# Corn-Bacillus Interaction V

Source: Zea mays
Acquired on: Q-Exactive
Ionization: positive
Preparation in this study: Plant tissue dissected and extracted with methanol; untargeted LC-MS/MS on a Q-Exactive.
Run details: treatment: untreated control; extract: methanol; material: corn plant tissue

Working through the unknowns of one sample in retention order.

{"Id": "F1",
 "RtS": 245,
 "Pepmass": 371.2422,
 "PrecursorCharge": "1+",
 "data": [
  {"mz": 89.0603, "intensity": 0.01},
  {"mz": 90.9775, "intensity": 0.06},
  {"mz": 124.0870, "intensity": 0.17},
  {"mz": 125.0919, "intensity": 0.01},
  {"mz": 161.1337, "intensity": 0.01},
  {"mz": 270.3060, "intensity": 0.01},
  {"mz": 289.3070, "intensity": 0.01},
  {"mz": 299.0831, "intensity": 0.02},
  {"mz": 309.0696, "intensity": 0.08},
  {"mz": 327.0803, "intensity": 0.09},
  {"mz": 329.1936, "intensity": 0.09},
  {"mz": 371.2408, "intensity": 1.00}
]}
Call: Ion formula probably C18H36NaO6+. Another ion of the same compound would help confirm this.
Assigned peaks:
  371.2408: C18H36NaO6+ precursor
  329.1936: C15H30NaO6+ (C3H6 lost)
  89.0603: C4H9O2+

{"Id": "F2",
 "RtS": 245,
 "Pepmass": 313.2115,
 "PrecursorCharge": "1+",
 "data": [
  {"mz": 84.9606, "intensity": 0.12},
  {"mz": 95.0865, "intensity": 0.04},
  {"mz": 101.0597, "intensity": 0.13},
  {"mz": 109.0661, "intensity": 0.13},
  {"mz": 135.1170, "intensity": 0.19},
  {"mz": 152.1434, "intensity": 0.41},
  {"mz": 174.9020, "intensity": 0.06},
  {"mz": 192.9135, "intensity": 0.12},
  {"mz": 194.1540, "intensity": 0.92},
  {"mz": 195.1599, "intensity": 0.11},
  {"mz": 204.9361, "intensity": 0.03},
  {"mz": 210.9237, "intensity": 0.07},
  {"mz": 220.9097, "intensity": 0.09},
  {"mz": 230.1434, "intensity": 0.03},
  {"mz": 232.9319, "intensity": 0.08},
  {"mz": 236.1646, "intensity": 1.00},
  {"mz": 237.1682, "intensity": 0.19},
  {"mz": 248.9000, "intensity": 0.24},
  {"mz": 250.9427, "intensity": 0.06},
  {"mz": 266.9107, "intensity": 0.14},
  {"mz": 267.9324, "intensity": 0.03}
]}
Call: Fragments with one fitting formula: 152.1434 C10H18N+, 135.1170 C10H15+. Candidate ion formulas, none certain: C16H29N2O4+, score 0.12.

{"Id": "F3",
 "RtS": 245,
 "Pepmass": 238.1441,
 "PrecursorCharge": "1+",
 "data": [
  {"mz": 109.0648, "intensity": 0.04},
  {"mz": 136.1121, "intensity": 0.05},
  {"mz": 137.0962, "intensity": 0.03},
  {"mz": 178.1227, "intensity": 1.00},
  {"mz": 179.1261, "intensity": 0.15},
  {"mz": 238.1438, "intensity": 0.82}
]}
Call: Likely formula C13H19NO3 ([M+H]+, ion C13H20NO3+).
Assigned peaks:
  238.1438: C13H20NO3+ precursor
  178.1227: C11H16NO+ (C2H4O2 lost)
  136.1121: C9H14N+ (C4H6O3 lost)
  109.0648: C7H9O+ (C6H11NO2 lost)
